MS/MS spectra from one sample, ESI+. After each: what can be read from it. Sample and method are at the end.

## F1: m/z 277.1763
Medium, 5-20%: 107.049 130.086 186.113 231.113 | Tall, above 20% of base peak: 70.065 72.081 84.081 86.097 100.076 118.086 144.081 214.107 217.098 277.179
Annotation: Likely formula C12H24N2O5 ([M+H]+, ion C12H25N2O5+). Likely class: Carboxylic acids and derivatives. This scan alone may not settle the call. Retention 0.9 min.
Peak assignments: 70.065 C4H8N+ | 72.081 C4H10N+ | 84.081 C5H10N+ | 86.097 C5H12N+ | 100.076 C5H10NO+ | 107.049 C7H7O+ | 118.086 C5H12NO2+ | 130.086 C6H12NO2+ | 144.081 C10H10N+ | 186.113 C9H16NO3+ (loss of C3H9NO2) | 214.107 C10H16NO4+ (loss of C2H9NO) | 277.179 C12H25N2O5+ precursor

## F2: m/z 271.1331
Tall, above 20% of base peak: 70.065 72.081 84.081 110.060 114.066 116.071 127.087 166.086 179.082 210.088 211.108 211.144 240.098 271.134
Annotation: By mass alone: 84.081 C5H10N+, 72.081 C4H10N+, 70.065 C4H8N+. Retention 0.4 min.

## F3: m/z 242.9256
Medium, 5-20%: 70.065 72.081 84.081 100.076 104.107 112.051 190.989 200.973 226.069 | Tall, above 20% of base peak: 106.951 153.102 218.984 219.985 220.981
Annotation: Unknown. Retention 0.3 min.

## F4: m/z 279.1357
Medium, 5-20%: 149.023 190.123 261.124 | Tall, above 20% of base peak: 70.066 72.081 84.081 86.097 116.071 120.081 130.087 132.066 136.076 150.128 279.134
Annotation: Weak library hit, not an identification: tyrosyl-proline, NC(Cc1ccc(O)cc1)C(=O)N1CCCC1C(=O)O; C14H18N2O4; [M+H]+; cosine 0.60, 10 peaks. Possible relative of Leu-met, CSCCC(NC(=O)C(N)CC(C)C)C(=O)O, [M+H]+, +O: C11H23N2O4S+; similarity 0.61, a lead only. Formula candidates: C11H23N2O4S+ 0.19. Neutral losses: H2O to 261.124. By mass alone: 150.128 C10H16N+, 132.066 C5H10NO3+, 120.081 C8H10N+, 116.071 C5H10NO2+, 86.097 C5H12N+, 84.081 C5H10N+, 72.081 C4H10N+, 70.066 C4H8N+. Retention 0.7 min.

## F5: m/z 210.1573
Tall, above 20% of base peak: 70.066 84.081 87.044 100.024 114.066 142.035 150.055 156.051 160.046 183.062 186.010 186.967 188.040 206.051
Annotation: Ion formula C9H21N3NaO+; adduct and structure open. Another ion of the same compound would help confirm this. Much of the strong signal is not assigned to this ion. Retention 0.3 min.

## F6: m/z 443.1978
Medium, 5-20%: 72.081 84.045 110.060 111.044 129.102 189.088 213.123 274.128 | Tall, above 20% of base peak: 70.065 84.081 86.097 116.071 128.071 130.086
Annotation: By mass alone: 116.071 C5H10NO2+, 86.097 C5H12N+, 84.081 C5H10N+, 84.045 C4H6NO+, 72.081 C4H10N+, 70.065 C4H8N+. Retention 0.4 min.

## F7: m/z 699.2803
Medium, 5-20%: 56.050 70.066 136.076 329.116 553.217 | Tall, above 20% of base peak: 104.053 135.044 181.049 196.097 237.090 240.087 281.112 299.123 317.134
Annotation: By mass alone: 70.066 C4H8N+, 56.050 C3H6N+. Retention 0.4 min.

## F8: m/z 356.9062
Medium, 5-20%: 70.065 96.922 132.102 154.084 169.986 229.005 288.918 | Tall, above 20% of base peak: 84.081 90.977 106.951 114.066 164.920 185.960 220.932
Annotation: By mass alone: 84.081 C5H10N+, 70.065 C4H8N+. Retention 0.3 min.

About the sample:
Sample origin: Mus musculus
Instrument: Q Exactive
Preparation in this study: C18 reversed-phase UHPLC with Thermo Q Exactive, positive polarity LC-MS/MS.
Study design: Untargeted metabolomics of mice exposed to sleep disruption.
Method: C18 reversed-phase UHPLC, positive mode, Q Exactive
Strain: C57BL/6N
Treatment: sleep disruption (group not specified)
Title: ONR MouseStudy
MassIVE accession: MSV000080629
